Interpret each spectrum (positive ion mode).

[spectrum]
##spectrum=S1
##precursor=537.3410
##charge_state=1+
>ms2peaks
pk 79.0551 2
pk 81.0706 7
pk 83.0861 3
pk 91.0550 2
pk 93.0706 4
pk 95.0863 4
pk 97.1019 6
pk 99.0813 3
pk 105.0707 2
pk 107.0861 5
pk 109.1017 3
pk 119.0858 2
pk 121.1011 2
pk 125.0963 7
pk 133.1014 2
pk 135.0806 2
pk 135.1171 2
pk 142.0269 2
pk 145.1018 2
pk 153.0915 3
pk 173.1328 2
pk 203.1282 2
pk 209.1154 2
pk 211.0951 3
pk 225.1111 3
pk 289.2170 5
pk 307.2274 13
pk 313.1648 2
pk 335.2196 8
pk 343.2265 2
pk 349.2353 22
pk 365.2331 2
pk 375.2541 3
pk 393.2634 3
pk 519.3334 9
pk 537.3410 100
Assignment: Best ion formula, uncertain: C28H50NaO8+. A better scan would help confirm this. Observed at 9.7 min.
Assigned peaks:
537.3410 C28H50NaO8+ precursor
519.3334 C28H48NaO7+
375.2541 C21H36NaO4+
349.2353 C19H34NaO4+
343.2265 C20H32NaO3+
335.2196 C18H32NaO4+
289.2170 C19H29O2+
225.1111 C10H18NaO4+
211.0951 C9H16NaO4+
209.1154 C10H18NaO3+
203.1282 C10H19O4+
173.1328 C13H17+
153.0915 C9H13O2+
145.1018 C11H13+
142.0269 C6H6O4+•
135.1171 C10H15+
135.0806 C9H11O+
133.1014 C10H13+
125.0963 C8H13O+
121.1011 C9H13+
119.0858 C9H11+
109.1017 C8H13+
107.0861 C8H11+
105.0707 C8H9+
99.0813 C6H11O+
97.1019 C7H13+
95.0863 C7H11+
93.0706 C7H9+
91.0550 C7H7+
83.0861 C6H11+
81.0706 C6H9+
79.0551 C6H7+

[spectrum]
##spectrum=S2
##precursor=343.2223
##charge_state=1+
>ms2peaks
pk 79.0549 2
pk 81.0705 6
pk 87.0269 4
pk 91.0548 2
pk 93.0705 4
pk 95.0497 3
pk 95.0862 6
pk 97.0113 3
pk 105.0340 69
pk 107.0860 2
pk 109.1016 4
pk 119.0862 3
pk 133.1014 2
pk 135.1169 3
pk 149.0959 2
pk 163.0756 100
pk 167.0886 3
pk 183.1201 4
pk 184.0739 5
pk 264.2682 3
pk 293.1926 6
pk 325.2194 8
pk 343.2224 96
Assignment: Ranked ion formulas (unconfirmed): C17H31N2O5+ (73% of fragment height). Small ions: 95.0862 C7H11+, 81.0705 C6H9+. Observed at 9.7 min.

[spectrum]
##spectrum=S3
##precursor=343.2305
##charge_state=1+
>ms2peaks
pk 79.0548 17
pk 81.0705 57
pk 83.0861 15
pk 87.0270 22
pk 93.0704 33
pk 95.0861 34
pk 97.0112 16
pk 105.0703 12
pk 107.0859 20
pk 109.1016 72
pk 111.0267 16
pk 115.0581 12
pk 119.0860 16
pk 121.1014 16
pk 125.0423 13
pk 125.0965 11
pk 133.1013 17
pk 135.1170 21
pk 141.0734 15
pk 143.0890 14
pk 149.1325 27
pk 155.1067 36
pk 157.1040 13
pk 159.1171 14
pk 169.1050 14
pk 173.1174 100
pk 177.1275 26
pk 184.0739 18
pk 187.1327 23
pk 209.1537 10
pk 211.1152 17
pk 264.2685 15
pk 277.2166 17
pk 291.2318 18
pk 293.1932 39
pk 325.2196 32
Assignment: Best ion formula, uncertain: C19H35O3S+. Observed at 9.9 min.
Assigned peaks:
325.2196 C19H33O2S+
293.1932 C18H29OS+
291.2318 C19H31O2+
277.2166 C18H29O2+
211.1152 C12H19OS+
209.1537 C13H21O2+
187.1327 C10H19O3+
177.1275 C12H17O+
173.1174 C9H17O3+
169.1050 C10H17S+
159.1171 C12H15+
155.1067 C9H15O2+
149.1325 C11H17+
143.0890 C8H15S+
141.0734 C8H13S+
135.1170 C10H15+
133.1013 C10H13+
125.0965 C8H13O+
125.0423 C7H9S+
121.1014 C9H13+
119.0860 C9H11+
115.0581 C6H11S+
111.0267 C6H7S+
109.1016 C8H13+
107.0859 C8H11+
105.0703 C8H9+
97.0112 C5H5S+
95.0861 C7H11+
93.0704 C7H9+
87.0270 C4H7S+
83.0861 C6H11+
81.0705 C6H9+
79.0548 C6H7+

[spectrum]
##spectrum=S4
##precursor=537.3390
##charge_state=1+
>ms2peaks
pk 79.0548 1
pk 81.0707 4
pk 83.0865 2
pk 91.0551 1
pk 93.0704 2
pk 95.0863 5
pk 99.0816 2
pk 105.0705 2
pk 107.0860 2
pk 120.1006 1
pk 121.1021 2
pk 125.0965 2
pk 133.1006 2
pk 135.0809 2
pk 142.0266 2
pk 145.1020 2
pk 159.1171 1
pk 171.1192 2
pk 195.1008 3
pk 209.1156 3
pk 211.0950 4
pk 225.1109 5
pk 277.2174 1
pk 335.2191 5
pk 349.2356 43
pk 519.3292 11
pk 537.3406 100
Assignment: Best ion formula, uncertain: C28H50NaO8+. Observed at 9.6 min.
Assigned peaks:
537.3406 C28H50NaO8+ precursor
519.3292 C28H48NaO7+
349.2356 C19H34NaO4+
335.2191 C18H32NaO4+
225.1109 C10H18NaO4+
211.0950 C9H16NaO4+
209.1156 C10H18NaO3+
195.1008 C9H16NaO3+
125.0965 C8H13O+
121.1021 C9H13+
107.0860 C8H11+
105.0705 C8H9+
99.0816 C6H11O+
95.0863 C7H11+
81.0707 C6H9+

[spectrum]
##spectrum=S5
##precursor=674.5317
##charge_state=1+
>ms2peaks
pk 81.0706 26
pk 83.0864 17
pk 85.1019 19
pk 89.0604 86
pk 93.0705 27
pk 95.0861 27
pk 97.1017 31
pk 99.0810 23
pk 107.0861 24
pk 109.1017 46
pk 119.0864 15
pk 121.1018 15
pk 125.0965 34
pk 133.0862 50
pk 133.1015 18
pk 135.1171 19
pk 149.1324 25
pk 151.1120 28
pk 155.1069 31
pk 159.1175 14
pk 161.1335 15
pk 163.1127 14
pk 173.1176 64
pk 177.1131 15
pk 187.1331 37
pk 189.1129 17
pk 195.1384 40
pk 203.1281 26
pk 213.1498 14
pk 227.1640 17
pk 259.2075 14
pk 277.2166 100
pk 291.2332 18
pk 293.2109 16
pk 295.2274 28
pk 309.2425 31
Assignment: Small ions: 163.1127 C11H15O+, 161.1335 C12H17+, 159.1175 C12H15+, 149.1324 C11H17+, 135.1171 C10H15+, 133.1015 C10H13+, 121.1018 C9H13+, 119.0864 C9H11+, 109.1017 C8H13+, 107.0861 C8H11+, 99.0810 C6H11O+, 97.1017 C7H13+, 95.0861 C7H11+, 93.0705 C7H9+, 89.0604 C4H9O2+, 85.1019 C6H13+, 83.0864 C6H11+, 81.0706 C6H9+. Observed at 9.7 min.

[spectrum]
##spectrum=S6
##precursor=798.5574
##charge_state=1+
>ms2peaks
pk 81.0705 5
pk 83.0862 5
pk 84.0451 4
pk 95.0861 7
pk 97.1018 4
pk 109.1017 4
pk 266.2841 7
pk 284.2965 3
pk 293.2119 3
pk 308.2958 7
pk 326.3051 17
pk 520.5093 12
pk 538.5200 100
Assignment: Small ions: 95.0861 C7H11+, 81.0705 C6H9+. Observed at 9.7 min.

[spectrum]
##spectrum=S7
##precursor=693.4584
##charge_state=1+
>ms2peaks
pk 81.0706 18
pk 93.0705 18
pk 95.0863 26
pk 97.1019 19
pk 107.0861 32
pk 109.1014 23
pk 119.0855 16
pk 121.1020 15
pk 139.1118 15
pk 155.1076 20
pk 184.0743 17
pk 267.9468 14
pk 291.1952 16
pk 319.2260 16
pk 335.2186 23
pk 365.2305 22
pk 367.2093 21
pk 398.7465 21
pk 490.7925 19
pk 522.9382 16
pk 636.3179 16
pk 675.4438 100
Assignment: Small ions: 155.1076 C9H15O2+, 121.1020 C9H13+, 119.0855 C9H11+, 109.1014 C8H13+, 107.0861 C8H11+, 97.1019 C7H13+, 95.0863 C7H11+, 93.0705 C7H9+, 81.0706 C6H9+. Observed at 9.9 min.

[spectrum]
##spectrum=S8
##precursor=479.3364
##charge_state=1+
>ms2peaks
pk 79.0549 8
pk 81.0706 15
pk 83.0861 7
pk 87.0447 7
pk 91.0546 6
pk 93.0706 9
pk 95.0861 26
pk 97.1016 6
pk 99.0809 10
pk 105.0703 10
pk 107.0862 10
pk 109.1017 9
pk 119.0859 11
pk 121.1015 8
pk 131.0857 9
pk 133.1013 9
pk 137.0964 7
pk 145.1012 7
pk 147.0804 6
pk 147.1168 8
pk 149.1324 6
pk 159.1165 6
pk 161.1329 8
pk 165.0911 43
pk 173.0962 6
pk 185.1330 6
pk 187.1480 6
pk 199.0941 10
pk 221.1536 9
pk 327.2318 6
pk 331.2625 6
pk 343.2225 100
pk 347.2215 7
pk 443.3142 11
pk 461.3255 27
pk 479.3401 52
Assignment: Precursor loses H2O to 461.3255. Small ions: 161.1329 C12H17+, 149.1324 C11H17+, 147.1168 C11H15+, 145.1012 C11H13+, 133.1013 C10H13+, 131.0857 C10H11+, 121.1015 C9H13+, 119.0859 C9H11+, 109.1017 C8H13+, 107.0862 C8H11+, 105.0703 C8H9+, 97.1016 C7H13+, 95.0861 C7H11+, 93.0706 C7H9+, 91.0546 C7H7+, 87.0447 C4H7O2+, 83.0861 C6H11+, 81.0706 C6H9+, 79.0549 C6H7+. Observed at 9.8 min.

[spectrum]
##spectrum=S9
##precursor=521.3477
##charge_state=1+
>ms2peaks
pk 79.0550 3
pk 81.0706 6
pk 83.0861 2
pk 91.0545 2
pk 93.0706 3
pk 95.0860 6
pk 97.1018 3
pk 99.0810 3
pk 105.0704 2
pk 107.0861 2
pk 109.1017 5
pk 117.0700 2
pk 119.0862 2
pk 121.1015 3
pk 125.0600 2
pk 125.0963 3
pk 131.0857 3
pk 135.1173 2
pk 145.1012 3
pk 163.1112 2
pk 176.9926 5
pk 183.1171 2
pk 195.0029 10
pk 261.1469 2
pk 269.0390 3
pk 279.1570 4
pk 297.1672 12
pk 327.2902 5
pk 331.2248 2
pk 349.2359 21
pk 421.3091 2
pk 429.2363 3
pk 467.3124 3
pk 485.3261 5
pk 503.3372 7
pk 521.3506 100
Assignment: Best ion formula, uncertain: C28H50NaO7+. A better scan would help confirm this. Observed at 9.8 min.
Assigned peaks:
521.3506 C28H50NaO7+ precursor
503.3372 C28H48NaO6+
349.2359 C19H34NaO4+
331.2248 C19H32NaO3+
327.2902 C20H39O3+
297.1672 C14H26NaO5+
279.1570 C14H24NaO4+
261.1469 C14H22NaO3+
183.1171 C14H15+
145.1012 C11H13+
135.1173 C10H15+
131.0857 C10H11+
125.0963 C8H13O+
125.0600 C7H9O2+
121.1015 C9H13+
119.0862 C9H11+
117.0700 C9H9+
109.1017 C8H13+
107.0861 C8H11+
105.0704 C8H9+
99.0810 C6H11O+
97.1018 C7H13+
95.0860 C7H11+
93.0706 C7H9+
91.0545 C7H7+
83.0861 C6H11+
81.0706 C6H9+
79.0550 C6H7+

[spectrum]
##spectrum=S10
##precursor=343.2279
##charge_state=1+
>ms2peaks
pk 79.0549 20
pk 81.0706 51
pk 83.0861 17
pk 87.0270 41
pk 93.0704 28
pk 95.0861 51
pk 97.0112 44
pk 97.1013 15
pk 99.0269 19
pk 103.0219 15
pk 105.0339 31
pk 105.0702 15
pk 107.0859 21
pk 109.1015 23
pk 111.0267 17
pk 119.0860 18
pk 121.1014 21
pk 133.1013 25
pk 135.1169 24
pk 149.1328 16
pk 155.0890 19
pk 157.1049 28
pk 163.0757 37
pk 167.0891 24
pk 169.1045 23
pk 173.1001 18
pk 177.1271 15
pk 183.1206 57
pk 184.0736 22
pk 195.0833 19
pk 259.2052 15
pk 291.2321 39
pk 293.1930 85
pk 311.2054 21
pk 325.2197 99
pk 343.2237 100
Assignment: Ranked ion formulas (unconfirmed): C17H36NaO3S+ (92% of fragment height). Precursor loses H2O to 325.2197. Small ions: 149.1328 C11H17+, 135.1169 C10H15+, 133.1013 C10H13+, 121.1014 C9H13+, 119.0860 C9H11+, 109.1015 C8H13+, 107.0859 C8H11+, 105.0702 C8H9+, 97.1013 C7H13+, 95.0861 C7H11+, 93.0704 C7H9+, 83.0861 C6H11+, 81.0706 C6H9+, 79.0549 C6H7+. Observed at 9.8 min.

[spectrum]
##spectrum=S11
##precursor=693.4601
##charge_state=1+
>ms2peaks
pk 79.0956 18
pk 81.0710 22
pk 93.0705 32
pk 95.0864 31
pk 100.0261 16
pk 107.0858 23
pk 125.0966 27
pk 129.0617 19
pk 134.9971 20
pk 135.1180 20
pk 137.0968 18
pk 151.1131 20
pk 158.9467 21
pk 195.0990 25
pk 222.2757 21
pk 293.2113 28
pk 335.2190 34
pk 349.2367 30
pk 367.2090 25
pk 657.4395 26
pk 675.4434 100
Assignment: Precursor loses 2 H2O to 657.4395. Small ions: 151.1131 C10H15O+, 137.0968 C9H13O+, 135.1180 C10H15+, 107.0858 C8H11+, 95.0864 C7H11+, 93.0705 C7H9+, 81.0710 C6H9+. Observed at 9.8 min.

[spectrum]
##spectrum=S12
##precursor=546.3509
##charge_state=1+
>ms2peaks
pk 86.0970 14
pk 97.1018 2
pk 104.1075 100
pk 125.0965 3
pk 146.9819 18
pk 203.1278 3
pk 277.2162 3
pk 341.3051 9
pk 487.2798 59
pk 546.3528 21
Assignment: Ion C26H54NNaO7P+, likely [M+Na]+ of C26H54NO7P; structure open. Likely class: Glycerophospholipids. A better scan would help confirm this. Observed at 9.9 min.
Assigned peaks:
546.3528 C26H54NNaO7P+ precursor
487.2798 C23H45NaO7P+
341.3051 C21H41O3+
146.9819 C2H5NaO4P+
104.1075 C5H14NO+
86.0970 C5H12N+

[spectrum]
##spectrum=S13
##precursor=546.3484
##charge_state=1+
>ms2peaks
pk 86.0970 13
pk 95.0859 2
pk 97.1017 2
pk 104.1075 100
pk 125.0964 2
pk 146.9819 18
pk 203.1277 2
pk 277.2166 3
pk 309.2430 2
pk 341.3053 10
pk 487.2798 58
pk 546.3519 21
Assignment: Small ions: 104.1075 C5H14NO+, 86.0970 C5H12N+. Observed at 9.9 min.

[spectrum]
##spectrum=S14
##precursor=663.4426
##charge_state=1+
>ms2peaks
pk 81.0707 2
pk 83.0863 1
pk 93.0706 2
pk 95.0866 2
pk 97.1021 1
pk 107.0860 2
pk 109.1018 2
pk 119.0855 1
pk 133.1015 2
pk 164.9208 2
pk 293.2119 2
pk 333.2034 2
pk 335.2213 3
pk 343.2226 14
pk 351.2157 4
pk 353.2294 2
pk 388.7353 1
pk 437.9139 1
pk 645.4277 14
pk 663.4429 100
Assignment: Small ions: 133.1015 C10H13+, 119.0855 C9H11+, 109.1018 C8H13+, 107.0860 C8H11+, 97.1021 C7H13+, 95.0866 C7H11+, 93.0706 C7H9+, 83.0863 C6H11+, 81.0707 C6H9+. Observed at 9.8 min.

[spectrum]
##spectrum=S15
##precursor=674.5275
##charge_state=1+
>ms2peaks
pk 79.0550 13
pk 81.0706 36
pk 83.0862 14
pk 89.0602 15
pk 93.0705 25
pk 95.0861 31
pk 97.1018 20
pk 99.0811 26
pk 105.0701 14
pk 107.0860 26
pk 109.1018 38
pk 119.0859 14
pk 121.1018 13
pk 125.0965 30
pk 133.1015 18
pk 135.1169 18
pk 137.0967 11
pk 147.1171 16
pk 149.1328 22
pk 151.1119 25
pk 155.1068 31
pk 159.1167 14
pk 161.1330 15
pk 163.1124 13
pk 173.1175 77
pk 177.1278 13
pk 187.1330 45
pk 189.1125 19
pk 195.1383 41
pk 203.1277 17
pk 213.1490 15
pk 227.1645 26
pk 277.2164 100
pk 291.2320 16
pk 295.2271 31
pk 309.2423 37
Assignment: Ranked ion formulas (unconfirmed): C41H73NO4P+ (100% of fragment height). Small ions: 161.1330 C12H17+, 159.1167 C12H15+, 149.1328 C11H17+, 147.1171 C11H15+, 135.1169 C10H15+, 133.1015 C10H13+, 121.1018 C9H13+, 119.0859 C9H11+, 109.1018 C8H13+, 107.0860 C8H11+, 105.0701 C8H9+, 99.0811 C6H11O+, 97.1018 C7H13+, 95.0861 C7H11+, 93.0705 C7H9+, 89.0602 C4H9O2+, 83.0862 C6H11+, 81.0706 C6H9+, 79.0550 C6H7+. Observed at 9.7 min.

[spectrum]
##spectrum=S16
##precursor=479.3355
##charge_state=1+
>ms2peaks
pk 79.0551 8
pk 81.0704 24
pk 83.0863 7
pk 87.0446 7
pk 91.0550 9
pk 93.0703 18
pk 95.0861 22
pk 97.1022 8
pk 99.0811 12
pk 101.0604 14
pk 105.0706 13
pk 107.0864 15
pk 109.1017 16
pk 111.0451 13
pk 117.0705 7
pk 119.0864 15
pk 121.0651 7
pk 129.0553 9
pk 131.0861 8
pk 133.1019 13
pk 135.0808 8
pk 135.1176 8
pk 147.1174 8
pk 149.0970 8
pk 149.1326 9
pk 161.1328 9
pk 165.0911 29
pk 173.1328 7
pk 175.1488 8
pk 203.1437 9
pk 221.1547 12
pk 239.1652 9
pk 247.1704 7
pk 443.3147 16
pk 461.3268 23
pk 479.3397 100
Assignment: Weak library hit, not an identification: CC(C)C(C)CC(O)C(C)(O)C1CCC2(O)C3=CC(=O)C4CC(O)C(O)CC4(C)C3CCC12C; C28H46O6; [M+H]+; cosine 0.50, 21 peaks. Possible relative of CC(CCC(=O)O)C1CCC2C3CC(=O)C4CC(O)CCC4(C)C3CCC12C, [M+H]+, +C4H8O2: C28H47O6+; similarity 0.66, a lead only. Ranked ion formulas (unconfirmed): C28H47O6+ (95% of fragment height); C26H48NaO6+ (100% of fragment height). If C28H47O6+: fragment formulas: 461.3268 C28H45O5+, 247.1704 C16H23O2+, 239.1652 C14H23O3+, 221.1547 C14H21O2+, 203.1437 C14H19O+, 175.1488 C13H19+, 173.1328 C13H17+, 165.0911 C10H13O2+, 161.1328 C12H17+, 149.1326 C11H17+, 149.0970 C10H13O+, 147.1174 C11H15+, 135.1176 C10H15+, 135.0808 C9H11O+, 133.1019 C10H13+, 131.0861 C10H11+, 129.0553 C6H9O3+, 121.0651 C8H9O+, 119.0864 C9H11+, 117.0705 C9H9+, 111.0451 C6H7O2+, 109.1017 C8H13+, 107.0864 C8H11+, 105.0706 C8H9+, 101.0604 C5H9O2+, 99.0811 C6H11O+, 97.1022 C7H13+, 95.0861 C7H11+, 93.0703 C7H9+, 91.0550 C7H7+, 87.0446 C4H7O2+, 83.0863 C6H11+, 81.0704 C6H9+, 79.0551 C6H7+. Precursor loses H2O to 461.3268, 2 H2O to 443.3147. Observed at 9.9 min.

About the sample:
Source: Mus musculus
Mass spectrometer: Q Exactive
Run details: material: feces; health: healthy; extract: methanol-water (4:1); method: C18 reverse phase, positive ESI, Q Exactive
Dataset: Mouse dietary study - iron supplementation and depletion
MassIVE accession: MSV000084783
